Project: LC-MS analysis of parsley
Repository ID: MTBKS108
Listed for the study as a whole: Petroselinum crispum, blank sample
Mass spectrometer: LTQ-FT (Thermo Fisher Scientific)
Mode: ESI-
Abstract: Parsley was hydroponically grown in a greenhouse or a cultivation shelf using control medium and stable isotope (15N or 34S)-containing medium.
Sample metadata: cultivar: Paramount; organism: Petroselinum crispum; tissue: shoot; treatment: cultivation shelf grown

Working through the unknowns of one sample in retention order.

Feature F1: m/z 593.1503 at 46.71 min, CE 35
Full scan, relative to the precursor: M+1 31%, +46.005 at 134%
284.0651 | 168
285.1450 | 41
299.1127 | 999 = C14H19O7-
300.1183 | 205
341.0809 | 39
Assignment: Tentative composition C27H29O15-. This ion alone may not settle the call.

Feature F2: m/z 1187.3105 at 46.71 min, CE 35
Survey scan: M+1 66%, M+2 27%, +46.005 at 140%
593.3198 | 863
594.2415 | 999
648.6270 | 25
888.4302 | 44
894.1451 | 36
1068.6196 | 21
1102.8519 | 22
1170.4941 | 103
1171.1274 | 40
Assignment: Tentative composition C54H59O30-. This ion alone may not settle the call. Some main peaks are unassigned, so the spectrum may be mixed.

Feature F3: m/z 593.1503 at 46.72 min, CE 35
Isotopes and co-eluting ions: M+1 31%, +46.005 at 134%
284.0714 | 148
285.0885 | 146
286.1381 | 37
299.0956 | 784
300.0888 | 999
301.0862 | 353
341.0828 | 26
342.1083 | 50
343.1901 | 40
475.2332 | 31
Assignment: The ion is C27H29O15-. A better scan would help confirm this.

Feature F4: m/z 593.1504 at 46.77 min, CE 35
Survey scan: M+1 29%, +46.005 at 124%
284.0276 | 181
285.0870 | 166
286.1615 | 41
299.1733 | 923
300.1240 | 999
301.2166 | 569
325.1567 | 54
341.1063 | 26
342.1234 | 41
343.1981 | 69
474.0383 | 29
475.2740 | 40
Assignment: The ion is C27H29O15-. A better scan would help confirm this.

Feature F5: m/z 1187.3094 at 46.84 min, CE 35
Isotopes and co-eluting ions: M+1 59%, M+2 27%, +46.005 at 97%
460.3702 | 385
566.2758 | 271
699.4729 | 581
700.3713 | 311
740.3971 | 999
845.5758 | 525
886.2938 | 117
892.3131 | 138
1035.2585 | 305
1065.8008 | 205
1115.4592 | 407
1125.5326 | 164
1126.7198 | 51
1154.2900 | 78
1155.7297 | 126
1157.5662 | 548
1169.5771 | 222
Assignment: Tentative composition C54H59O30-. Some main peaks are unassigned, so the spectrum may be mixed.

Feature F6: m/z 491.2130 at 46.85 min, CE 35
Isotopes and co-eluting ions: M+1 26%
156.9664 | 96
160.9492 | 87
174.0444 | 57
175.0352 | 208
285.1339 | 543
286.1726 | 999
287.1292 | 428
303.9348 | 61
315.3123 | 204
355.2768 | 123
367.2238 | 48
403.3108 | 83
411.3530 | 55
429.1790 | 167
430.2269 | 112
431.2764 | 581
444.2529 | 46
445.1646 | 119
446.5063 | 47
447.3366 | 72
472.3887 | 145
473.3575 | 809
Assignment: Tentative composition C22H35O12-. A better scan would help confirm this. Some main peaks are unassigned, so the spectrum may be mixed.

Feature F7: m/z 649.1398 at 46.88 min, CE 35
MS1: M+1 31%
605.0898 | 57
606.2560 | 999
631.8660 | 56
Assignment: Tentative composition C29H29O17-. A better scan would help confirm this. Some main peaks are unassigned, so the spectrum may be mixed.

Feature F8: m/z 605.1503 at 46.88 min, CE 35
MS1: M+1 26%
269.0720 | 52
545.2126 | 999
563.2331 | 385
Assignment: The ion is C28H29O15-. A better scan would help confirm this. Some main peaks are unassigned, so the spectrum may be mixed.

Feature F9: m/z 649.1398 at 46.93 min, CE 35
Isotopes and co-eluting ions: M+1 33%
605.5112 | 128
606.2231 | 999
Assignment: Tentative composition C29H29O17-. A better scan would help confirm this. Some main peaks are unassigned, so the spectrum may be mixed.

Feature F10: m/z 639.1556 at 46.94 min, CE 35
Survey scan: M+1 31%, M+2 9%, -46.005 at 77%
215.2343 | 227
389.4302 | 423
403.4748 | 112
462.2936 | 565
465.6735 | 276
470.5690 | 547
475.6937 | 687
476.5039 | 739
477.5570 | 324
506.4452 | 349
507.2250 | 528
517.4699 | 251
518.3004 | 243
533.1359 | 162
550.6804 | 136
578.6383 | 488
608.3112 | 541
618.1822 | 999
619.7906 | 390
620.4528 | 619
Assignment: Tentative composition C28H31O17-. A better scan would help confirm this. Some main peaks are unassigned, so the spectrum may be mixed.

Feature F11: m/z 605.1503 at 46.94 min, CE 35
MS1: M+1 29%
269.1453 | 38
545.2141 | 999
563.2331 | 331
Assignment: The ion is C28H29O15-. A better scan would help confirm this. Some main peaks are unassigned, so the spectrum may be mixed.

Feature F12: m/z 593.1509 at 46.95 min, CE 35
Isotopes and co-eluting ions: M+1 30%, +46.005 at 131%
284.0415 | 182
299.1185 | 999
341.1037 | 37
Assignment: The ion is C27H29O15-. A better scan would help confirm this. Some main peaks are unassigned, so the spectrum may be mixed.

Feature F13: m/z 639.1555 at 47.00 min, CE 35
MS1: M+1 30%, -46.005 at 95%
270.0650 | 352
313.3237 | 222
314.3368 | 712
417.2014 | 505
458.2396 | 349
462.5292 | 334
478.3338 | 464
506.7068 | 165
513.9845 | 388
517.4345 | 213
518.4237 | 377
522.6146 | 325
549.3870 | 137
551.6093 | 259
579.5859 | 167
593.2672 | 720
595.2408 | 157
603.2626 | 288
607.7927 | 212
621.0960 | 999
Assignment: Tentative composition C28H31O17-. A better scan would help confirm this. Some main peaks are unassigned, so the spectrum may be mixed.

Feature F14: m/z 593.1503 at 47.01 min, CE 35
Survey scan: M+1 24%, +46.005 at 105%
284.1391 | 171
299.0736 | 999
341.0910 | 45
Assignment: The ion is C27H29O15-. A better scan would help confirm this.

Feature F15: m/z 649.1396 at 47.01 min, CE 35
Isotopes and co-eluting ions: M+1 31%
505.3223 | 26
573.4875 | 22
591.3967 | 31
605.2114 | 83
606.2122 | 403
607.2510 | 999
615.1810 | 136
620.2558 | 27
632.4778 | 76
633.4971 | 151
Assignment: Tentative composition C29H29O17-. A better scan would help confirm this. Some main peaks are unassigned, so the spectrum may be mixed.

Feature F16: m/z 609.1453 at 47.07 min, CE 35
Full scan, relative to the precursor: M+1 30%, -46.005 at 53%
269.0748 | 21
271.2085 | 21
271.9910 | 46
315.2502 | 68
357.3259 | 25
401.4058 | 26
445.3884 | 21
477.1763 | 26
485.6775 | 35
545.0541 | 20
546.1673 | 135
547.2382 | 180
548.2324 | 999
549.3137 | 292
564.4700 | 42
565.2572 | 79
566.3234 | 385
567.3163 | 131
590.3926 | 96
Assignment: Tentative composition C27H29O16-. Some main peaks are unassigned, so the spectrum may be mixed.

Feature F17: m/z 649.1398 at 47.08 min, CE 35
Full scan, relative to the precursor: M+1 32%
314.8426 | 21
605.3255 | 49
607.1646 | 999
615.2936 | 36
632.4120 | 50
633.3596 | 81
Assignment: Tentative composition C29H29O17-. A better scan would help confirm this. Some main peaks are unassigned, so the spectrum may be mixed.

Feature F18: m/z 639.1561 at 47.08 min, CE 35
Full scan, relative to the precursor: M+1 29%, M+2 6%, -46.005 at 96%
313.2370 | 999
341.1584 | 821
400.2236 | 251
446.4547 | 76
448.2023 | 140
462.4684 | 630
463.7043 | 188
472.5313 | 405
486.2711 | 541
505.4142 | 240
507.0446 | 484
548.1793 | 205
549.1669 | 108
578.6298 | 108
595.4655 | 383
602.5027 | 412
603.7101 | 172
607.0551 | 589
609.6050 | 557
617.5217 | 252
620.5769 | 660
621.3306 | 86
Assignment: Tentative composition C28H31O17-. A better scan would help confirm this. Some main peaks are unassigned, so the spectrum may be mixed.

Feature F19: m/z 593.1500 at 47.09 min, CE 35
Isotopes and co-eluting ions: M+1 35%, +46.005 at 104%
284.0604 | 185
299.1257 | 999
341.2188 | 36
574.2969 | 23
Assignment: The ion is C27H29O15-. A better scan would help confirm this. Some main peaks are unassigned, so the spectrum may be mixed.

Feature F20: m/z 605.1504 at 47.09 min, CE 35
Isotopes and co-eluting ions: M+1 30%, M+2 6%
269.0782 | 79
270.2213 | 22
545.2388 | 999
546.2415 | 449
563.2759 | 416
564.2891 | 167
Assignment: The ion is C28H29O15-. A better scan would help confirm this. Some main peaks are unassigned, so the spectrum may be mixed.

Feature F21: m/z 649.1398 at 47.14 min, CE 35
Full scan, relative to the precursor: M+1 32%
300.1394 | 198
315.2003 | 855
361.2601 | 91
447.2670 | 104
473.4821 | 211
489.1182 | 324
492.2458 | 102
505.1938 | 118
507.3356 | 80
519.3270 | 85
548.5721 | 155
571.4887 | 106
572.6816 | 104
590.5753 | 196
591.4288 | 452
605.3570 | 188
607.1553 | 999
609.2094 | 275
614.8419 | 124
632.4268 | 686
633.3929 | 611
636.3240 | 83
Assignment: Tentative composition C29H29O17-. A better scan would help confirm this. Some main peaks are unassigned, so the spectrum may be mixed.

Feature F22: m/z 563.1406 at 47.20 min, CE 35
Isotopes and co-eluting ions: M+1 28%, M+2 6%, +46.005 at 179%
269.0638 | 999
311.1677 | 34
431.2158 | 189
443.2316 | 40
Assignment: Tentative composition C26H27O14-. A better scan would help confirm this. Some main peaks are unassigned, so the spectrum may be mixed.
